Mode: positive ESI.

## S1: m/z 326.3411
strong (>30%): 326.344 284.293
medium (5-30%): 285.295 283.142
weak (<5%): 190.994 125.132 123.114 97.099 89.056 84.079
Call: Losses from the precursor: C3H6 to 284.293. Low-mass fragments fit 125.132 C9H17+. Ranked ion formulas (unconfirmed): C21H44NO+ (score 0.50, explains 37%). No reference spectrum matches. Elutes at 8.4 min.

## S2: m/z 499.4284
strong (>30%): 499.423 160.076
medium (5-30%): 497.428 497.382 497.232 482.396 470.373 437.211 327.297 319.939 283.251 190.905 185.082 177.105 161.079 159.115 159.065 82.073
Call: [M+H]+ of C32H54N2O2; a weak lead is N-behenoyl-5-hydroxytryptamide, CCCCCCCCCCCCCCCCCCCCCC(=O)NCCc1c[nH]c2ccc(O)cc12 or something close to it. Likely class: Indoles and derivatives. A better scan would help confirm this. Elutes at 8.6 min.
Assigned peaks: 160.076: C10H10NO+ | 482.396: C32H52NO2+ (NH3 lost) | 499.423: precursor
Structure candidates for C32H54N2O2 [M+H]+, most likely first: N-behenoyl-5-hydroxytryptamide, CCCCCCCCCCCCCCCCCCCCCC(=O)NCCc1c[nH]c2ccc(O)cc12: 0.46 | not listed: 0.54

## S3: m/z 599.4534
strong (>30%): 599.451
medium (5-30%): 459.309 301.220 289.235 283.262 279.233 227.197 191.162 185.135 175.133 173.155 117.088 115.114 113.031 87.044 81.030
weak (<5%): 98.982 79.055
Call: Ion formula probably C32H64NaO8+. Another ion of the same compound would help confirm this. Elutes at 8.6 min.

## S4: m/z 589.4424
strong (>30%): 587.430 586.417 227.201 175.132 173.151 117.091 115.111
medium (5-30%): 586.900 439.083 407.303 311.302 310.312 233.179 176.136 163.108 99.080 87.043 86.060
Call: Ion formula probably C36H61O6+. A better scan would help confirm this. Elutes at 8.6 min.

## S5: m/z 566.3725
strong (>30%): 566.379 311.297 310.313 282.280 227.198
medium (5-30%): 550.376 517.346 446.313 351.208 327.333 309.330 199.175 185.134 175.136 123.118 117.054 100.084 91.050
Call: Low-mass fragments fit 117.054 C5H9O3+. No formula scored well. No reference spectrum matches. Elutes at 8.6 min.

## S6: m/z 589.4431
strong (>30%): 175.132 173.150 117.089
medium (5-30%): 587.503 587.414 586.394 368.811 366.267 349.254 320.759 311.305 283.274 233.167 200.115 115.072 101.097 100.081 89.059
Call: Ion formula probably C36H61O6+. A better scan would help confirm this. Some main peaks are unassigned, so the spectrum may be mixed. Elutes at 8.6 min.

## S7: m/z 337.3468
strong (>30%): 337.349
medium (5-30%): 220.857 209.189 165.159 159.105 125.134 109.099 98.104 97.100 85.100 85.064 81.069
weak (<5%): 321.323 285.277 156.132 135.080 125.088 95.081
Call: Low-mass fragments fit 135.080 C9H11O+, 97.100 C7H13+, 81.069 C6H9+. No formula scored well. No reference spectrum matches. Elutes at 8.6 min.

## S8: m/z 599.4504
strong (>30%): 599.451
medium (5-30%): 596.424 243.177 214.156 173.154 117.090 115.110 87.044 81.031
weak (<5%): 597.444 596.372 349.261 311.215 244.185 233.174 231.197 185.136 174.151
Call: Ion formula probably C32H64NaO8+. Another ion of the same compound would help confirm this. Elutes at 8.7 min.
Assigned peaks: 81.031: C3H6NaO+ | 87.044: C4H7O2+ | 117.090: C6H13O2+ | 173.154: C10H21O2+ | 233.174: C12H25O4+

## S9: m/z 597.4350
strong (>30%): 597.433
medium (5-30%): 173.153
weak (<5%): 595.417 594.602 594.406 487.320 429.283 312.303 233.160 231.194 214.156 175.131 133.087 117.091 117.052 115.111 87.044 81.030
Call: Ion formula probably C32H62NaO8+. Another ion of the same compound would help confirm this. Elutes at 8.7 min.

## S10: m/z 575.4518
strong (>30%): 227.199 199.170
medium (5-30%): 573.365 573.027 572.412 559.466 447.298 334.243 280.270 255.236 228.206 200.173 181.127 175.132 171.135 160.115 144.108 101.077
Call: Ion formula probably C32H63O8+. Elutes at 8.7 min.

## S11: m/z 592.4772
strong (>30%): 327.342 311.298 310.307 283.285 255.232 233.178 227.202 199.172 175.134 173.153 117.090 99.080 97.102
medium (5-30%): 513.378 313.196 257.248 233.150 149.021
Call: Ion formula probably C32H66NO8+. A better scan would help confirm this. Elutes at 8.7 min.

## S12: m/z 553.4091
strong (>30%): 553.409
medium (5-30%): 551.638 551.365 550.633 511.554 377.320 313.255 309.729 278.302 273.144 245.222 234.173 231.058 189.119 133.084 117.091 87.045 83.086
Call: Ion formula probably C30H58NaO7+. A better scan would help confirm this. Elutes at 8.7 min.

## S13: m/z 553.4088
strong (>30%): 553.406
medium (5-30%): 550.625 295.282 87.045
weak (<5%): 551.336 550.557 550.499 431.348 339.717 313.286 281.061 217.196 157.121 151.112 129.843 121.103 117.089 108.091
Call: Ion formula probably C30H58NaO7+. A better scan would help confirm this. Elutes at 8.8 min.

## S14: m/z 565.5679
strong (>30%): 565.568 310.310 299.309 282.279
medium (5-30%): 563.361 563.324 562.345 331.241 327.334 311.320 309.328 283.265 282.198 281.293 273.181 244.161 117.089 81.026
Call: Ion formula probably C36H73N2O2+. Elutes at 8.8 min.

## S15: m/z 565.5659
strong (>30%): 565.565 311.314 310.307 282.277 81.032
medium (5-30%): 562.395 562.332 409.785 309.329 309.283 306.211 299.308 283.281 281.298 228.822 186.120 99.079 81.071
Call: Ion formula probably C36H73N2O2+. Elutes at 8.8 min.

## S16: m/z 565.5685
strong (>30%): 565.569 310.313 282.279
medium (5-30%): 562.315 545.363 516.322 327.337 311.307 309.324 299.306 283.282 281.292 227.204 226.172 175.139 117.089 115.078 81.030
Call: The ion is C36H73N2O2+. A better scan would help confirm this. Elutes at 8.9 min.

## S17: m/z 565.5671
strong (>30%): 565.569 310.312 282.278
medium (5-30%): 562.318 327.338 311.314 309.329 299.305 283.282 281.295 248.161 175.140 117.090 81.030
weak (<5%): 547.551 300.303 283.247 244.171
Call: The ion is C36H73N2O2+. A better scan would help confirm this. Elutes at 8.9 min.

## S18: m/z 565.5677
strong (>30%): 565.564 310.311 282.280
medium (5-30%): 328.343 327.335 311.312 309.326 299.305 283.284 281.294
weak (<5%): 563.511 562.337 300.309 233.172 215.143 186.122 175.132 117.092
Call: Likely N-[2-(hexadecanoylamino)ethyl]octadecanamide, CCCCCCCCCCCCCCCCCC(=O)NCCNC(=O)CCCCCCCCCCCCCCC or a close isomer (C36H72N2O2, [M+H]+). Elutes at 8.9 min.
Assigned peaks: 281.294: C18H37N2+ | 282.280: C18H36NO+ | 299.305: C18H39N2O+ | 309.326: C20H41N2+ | 310.311: C20H40NO+ | 327.335: C20H43N2O+ | 565.564: precursor
Structure candidates for C36H72N2O2 [M+H]+, most likely first: N-[2-(hexadecanoylamino)ethyl]octadecanamide, CCCCCCCCCCCCCCCCCC(=O)NCCNC(=O)CCCCCCCCCCCCCCC: 0.72 | not listed: 0.28

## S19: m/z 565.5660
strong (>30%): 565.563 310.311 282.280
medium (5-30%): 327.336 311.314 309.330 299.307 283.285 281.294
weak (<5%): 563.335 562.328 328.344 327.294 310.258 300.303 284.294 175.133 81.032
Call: Likely N-[2-(hexadecanoylamino)ethyl]octadecanamide, CCCCCCCCCCCCCCCCCC(=O)NCCNC(=O)CCCCCCCCCCCCCCC or a close isomer (C36H72N2O2, [M+H]+). Likely class: Fatty Acyls. Elutes at 8.9 min.
Assigned peaks: 281.294: C18H37N2+ | 282.280: C18H36NO+ | 284.294: C18H38NO+ | 310.311: C20H40NO+ | 327.336: C20H43N2O+ | 565.563: precursor
Structure candidates for C36H72N2O2 [M+H]+, most likely first: N-[2-(hexadecanoylamino)ethyl]octadecanamide, CCCCCCCCCCCCCCCCCC(=O)NCCNC(=O)CCCCCCCCCCCCCCC: 0.72 | not listed: 0.28

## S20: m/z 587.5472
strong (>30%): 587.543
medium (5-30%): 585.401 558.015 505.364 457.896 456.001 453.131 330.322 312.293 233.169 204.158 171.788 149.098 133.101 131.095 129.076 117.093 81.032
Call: Ion formula probably C36H72N2NaO2+. Another ion of the same compound would help confirm this. Elutes at 8.9 min.

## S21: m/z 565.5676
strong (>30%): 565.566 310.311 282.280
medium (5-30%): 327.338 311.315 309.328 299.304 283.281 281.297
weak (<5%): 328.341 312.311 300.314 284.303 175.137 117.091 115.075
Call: Likely N-[2-(hexadecanoylamino)ethyl]octadecanamide, CCCCCCCCCCCCCCCCCC(=O)NCCNC(=O)CCCCCCCCCCCCCCC or a close isomer (C36H72N2O2, [M+H]+). Elutes at 8.9 min.
Assigned peaks: 282.280: C18H36NO+ | 299.304: C18H39N2O+ | 310.311: C20H40NO+ | 327.338: C20H43N2O+ | 565.566: precursor
Structure candidates for C36H72N2O2 [M+H]+, most likely first: N-[2-(hexadecanoylamino)ethyl]octadecanamide, CCCCCCCCCCCCCCCCCC(=O)NCCNC(=O)CCCCCCCCCCCCCCC: 0.72 | not listed: 0.28

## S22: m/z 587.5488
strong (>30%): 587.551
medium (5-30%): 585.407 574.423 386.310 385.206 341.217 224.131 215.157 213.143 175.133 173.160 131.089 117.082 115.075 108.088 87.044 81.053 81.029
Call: Ion formula probably C36H72N2NaO2+. Another ion of the same compound would help confirm this. Elutes at 8.9 min.

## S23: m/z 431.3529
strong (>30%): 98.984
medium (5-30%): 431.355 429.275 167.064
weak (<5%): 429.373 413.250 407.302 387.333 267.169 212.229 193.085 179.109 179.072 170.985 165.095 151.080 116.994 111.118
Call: Ion formula probably C28H47O3+. A better scan would help confirm this. Some main peaks are unassigned, so the spectrum may be mixed. Elutes at 9.1 min.

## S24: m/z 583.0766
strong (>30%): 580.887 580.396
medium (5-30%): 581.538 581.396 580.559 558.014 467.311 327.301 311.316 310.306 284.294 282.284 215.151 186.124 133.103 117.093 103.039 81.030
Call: Low-mass fragments fit 103.039 C4H7O3+. No formula scored well. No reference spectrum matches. Elutes at 9.1 min.

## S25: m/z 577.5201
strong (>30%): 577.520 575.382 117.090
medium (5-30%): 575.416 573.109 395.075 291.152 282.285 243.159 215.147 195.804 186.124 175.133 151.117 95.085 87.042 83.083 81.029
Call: Ion formula probably C37H69O4+. Elutes at 9.1 min.

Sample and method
Species: Homo sapiens
Instrument: maXis impact HD
Material: stool (fecal swab)
Method: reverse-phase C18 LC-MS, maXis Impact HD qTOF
Extract: 90% ethanol-water
Dataset: American Gut Phase 1 - Metabolomics
Accession: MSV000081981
